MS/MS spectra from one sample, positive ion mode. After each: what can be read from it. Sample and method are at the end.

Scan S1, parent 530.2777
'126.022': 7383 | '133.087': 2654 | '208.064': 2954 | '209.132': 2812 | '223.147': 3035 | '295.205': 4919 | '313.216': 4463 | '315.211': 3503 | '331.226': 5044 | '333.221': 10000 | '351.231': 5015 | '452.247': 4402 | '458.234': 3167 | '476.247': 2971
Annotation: Likely formula C26H43NO8S ([M+H]+, ion C26H44NO8S+). Class: Steroids and steroid derivatives. Estimated probability 0.89. RT = 237 s.
Annotated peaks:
126.022 = C2H8NO3S+
133.087 = C6H13O3+
208.064 = C7H14NO4S+
209.132 = C16H17+
223.147 = C17H19+
313.216 = C21H29O2+
315.211 = C24H27+
331.226 = C21H31O3+
333.221 = C24H29O+
351.231 = C24H31O2+
452.247 = C24H38NO5S+ (loss of C2H6O3)
458.234 = C26H36NO4S+ (loss of H8O4)
476.247 = C26H38NO5S+ (loss of 3 H2O)

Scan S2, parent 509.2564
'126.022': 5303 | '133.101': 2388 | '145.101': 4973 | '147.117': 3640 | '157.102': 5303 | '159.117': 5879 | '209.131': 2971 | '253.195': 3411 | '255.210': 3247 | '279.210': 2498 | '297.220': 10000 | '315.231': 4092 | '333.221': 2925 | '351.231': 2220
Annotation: Fragments with one fitting formula: 159.117 C12H15+, 157.102 C12H13+, 133.101 C10H13+. RT = 242 s

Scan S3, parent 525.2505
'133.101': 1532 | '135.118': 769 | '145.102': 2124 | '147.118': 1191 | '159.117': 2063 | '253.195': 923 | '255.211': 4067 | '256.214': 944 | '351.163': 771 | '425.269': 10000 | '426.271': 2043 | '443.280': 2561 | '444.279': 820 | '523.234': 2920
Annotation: Fragments with one fitting formula: 147.118 C11H15+, 145.102 C11H13+, 135.118 C10H15+, 133.101 C10H13+. RT = 268 s

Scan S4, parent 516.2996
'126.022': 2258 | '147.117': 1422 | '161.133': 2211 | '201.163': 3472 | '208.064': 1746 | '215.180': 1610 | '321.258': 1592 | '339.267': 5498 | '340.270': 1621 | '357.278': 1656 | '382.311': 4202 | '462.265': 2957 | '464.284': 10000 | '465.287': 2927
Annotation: Ion formula probably C26H46NO7S+. Another ion of the same compound would help confirm this. Estimated probability 0.72. RT = 284 s.
Annotated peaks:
126.022 = C2H8NO3S+
147.117 = C11H15+
161.133 = C12H17+
201.163 = C15H21+
208.064 = C7H14NO4S+
215.180 = C16H23+
321.258 = C24H33+
339.267 = C24H35O+
357.278 = C24H37O2+
382.311 = C23H44NOS+

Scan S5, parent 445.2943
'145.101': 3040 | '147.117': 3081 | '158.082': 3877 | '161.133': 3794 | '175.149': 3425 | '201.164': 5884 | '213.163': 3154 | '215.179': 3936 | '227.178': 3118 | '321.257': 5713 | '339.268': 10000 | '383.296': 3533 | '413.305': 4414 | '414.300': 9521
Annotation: Fragments with one fitting formula: 161.133 C12H17+, 147.117 C11H15+. RT = 318 s

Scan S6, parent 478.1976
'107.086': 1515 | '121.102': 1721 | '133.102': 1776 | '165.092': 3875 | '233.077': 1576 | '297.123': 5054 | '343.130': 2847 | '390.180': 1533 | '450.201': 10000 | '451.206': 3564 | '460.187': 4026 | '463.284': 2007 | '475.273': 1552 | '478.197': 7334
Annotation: Ion formula probably C26H28N3O6+. Estimated probability 0.80. RT = 326 s.
Annotated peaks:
107.086 = C8H11+
121.102 = C9H13+
133.102 = C10H13+
165.092 = C10H13O2+
233.077 = C8H13N2O6+
297.123 = C17H17N2O3+
343.130 = C18H19N2O5+
390.180 = C23H24N3O3+ (loss of C3H4O3)
450.201 = C25H28N3O5+ (loss of CO)
460.187 = C26H26N3O5+ (loss of H2O)
478.197 = precursor

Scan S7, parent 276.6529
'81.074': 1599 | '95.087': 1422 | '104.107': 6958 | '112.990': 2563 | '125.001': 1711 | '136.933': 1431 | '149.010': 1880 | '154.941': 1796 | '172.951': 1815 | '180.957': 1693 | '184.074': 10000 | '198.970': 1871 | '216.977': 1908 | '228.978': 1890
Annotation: No confident match or formula. RT = 390 s

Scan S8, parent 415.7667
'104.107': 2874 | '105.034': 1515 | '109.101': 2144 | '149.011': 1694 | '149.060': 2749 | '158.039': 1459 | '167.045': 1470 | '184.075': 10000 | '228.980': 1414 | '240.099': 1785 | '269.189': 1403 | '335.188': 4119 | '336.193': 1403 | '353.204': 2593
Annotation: Fragments with one fitting formula: 104.107 C5H14NO+. RT = 393 s

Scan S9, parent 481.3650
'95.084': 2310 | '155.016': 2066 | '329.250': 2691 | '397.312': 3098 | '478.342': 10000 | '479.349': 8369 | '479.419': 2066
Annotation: Candidate ion formulas, none certain: C30H50NaO3+ 0.19. RT = 513 s

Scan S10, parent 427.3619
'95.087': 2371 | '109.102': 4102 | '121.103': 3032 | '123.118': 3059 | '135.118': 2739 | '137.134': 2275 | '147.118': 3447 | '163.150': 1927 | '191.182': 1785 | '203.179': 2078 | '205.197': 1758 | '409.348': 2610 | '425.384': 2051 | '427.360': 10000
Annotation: Fragments with one fitting formula: 163.150 C12H19+, 147.118 C11H15+, 137.134 C10H17+, 135.118 C10H15+, 123.118 C9H15+, 121.103 C9H13+, 109.102 C8H13+, 95.087 C7H11+. RT = 541 s

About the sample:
Organism or sample type: Homo sapiens
MS platform: maXis
Preparation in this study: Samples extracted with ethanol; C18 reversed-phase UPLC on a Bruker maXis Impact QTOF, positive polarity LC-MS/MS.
This injection: method: C18 RP-UPLC maXis Impact positive mode; clinical group: healthy late preterm infant; material: feces
Tags: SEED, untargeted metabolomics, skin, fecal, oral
